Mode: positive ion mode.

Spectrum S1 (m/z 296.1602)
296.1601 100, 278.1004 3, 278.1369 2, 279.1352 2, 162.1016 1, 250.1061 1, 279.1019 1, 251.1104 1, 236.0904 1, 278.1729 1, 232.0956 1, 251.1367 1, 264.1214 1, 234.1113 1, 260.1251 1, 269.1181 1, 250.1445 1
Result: Tentative composition C14H22N3O4+. This scan alone may not settle the call. It comes off at 188 s.

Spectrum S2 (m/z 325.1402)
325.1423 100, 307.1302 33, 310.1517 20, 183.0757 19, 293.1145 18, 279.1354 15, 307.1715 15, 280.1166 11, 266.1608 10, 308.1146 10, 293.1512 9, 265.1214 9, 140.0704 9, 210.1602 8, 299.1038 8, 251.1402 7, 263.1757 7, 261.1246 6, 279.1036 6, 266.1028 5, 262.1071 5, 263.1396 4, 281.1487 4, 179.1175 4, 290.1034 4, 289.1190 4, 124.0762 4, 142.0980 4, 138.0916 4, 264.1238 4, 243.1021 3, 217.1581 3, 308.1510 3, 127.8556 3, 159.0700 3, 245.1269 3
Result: Ion formula C15H21N2O6+; adduct and structure open. This scan alone may not settle the call. It comes off at 193 s.

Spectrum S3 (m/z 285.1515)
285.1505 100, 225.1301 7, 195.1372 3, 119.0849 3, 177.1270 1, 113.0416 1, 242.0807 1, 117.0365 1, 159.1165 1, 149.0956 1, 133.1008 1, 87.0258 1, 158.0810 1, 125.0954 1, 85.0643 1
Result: Precursor loses C2H4O2 to 225.1301. Ranked ion formulas (unconfirmed): C15H25O3S+, score 0.90. Under C15H25O3S+: assigned ions: 225.1301 C13H21OS+, 195.1372 C12H19O2+, 177.1270 C12H17O+, 159.1165 C12H15+, 149.0956 C10H13O+, 133.1008 C10H13+, 125.0954 C8H13O+, 119.0849 C9H11+, 117.0365 C5H9OS+, 113.0416 C6H9S+, 87.0258 C4H7S+, 85.0643 C5H9O+. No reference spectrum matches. It comes off at 193 s.

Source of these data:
Source given for the study: environmental samples
Instrument: LTQ Orbitrap Elite
Preparation in this study: Seawater dissolved organic matter extracted by PPL solid-phase extraction; DDA LC-MS/MS in positive mode on an LTQ Orbitrap Elite.
Method: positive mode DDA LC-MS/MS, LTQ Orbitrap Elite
Extract: PPL solid-phase extraction
Material: seawater dissolved organic matter
Setting: coastal pier, diel sampling
Project: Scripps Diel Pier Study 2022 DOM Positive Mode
